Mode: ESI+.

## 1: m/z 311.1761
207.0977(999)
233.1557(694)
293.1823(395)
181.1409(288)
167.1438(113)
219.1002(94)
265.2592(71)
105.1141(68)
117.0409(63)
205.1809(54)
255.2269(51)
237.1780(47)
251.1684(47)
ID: Ion formula probably C19H23N2O2+. This scan alone may not settle the call. Much of the strong signal is not assigned to this ion. It comes off at 16.6 min.

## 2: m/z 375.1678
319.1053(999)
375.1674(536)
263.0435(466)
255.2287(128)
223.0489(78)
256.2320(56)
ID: Mass differences fit C4H8 to 319.1053. Tentative formulas, best first: C16H28N2O6P+, score 0.27. It comes off at 16.7 min.

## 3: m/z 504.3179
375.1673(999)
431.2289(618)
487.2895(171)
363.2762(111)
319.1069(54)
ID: Mass differences fit NH3 to 487.2895. Tentative formulas, best first: C26H50NO4S2+, score 0.40. It comes off at 16.9 min.

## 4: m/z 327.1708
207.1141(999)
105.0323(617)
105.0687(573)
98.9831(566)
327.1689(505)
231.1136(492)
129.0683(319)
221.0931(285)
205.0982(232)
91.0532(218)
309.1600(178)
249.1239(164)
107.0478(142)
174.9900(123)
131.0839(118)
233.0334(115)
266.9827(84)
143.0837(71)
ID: Ion formula probably C19H23N2O3+. This scan alone may not settle the call. It comes off at 17.2 min.

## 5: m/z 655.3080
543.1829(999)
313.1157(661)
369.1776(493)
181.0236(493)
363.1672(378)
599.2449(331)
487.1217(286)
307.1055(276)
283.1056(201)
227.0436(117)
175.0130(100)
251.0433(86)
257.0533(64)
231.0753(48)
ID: Mass differences fit C4H8 to 599.2449. Tentative formulas, best first: C31H47N2O13+, score 0.09. It comes off at 17.5 min.

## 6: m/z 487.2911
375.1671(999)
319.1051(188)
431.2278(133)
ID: Mass differences fit C4H8 to 431.2278. Tentative formulas, best first: C26H39N4O5+, score 0.12. It comes off at 17.7 min.

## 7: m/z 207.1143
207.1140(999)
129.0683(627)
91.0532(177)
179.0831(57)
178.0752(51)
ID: Mass differences fit C6H6 to 129.0683. Tentative formulas, best first: C14H16Na+, score 0.13. It comes off at 17.7 min.

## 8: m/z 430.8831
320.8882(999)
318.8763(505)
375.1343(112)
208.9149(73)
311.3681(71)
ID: Reads as inorganic or metal-containing ion. This scan alone may not settle the call. Confidence 0.78. It comes off at 17.8 min.

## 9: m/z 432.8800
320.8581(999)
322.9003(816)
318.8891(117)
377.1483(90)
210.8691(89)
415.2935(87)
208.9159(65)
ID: Reads as inorganic or metal-containing ion. This scan alone may not settle the call. Confidence 0.75. It comes off at 17.9 min.

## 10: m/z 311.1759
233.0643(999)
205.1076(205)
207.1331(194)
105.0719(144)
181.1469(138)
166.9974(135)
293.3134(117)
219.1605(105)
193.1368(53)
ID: Ion formula probably C19H23N2O2+. This scan alone may not settle the call. Much of the strong signal is not assigned to this ion. It comes off at 18.3 min.

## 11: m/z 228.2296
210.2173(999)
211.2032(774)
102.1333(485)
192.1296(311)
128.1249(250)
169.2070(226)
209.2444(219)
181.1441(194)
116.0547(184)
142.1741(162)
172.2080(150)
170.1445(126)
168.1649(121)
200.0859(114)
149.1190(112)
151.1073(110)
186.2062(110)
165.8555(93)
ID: Mass differences fit NH3 to 211.2032. It comes off at 18.7 min.

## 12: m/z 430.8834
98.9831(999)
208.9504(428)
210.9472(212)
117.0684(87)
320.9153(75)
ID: Reads as inorganic or metal-containing ion. Confidence 0.80. It comes off at 18.8 min.

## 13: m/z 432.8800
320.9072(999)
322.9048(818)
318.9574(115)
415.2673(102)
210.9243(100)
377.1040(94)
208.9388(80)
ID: Reads as inorganic or metal-containing ion. Confidence 0.80. It comes off at 19.0 min.

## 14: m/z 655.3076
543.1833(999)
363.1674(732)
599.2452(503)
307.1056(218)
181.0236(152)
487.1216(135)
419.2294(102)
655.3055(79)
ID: Mass differences fit C4H8 to 599.2452. Tentative formulas, best first: C31H47N2O13+, score 0.10. It comes off at 19.5 min.

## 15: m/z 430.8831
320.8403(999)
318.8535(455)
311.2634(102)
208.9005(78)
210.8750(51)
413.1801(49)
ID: Reads as inorganic or metal-containing ion. Confidence 0.80. It comes off at 19.9 min.

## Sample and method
Sample origin: Homo sapiens
MS platform: LTQ Orbitrap Velos
Extract: MPLEx chloroform/methanol, organic phase (lipids)
Treatment: mock infection
Strain: Calu-3
Material: cultured lung cells, lipid extract
Time: 7 h
Method: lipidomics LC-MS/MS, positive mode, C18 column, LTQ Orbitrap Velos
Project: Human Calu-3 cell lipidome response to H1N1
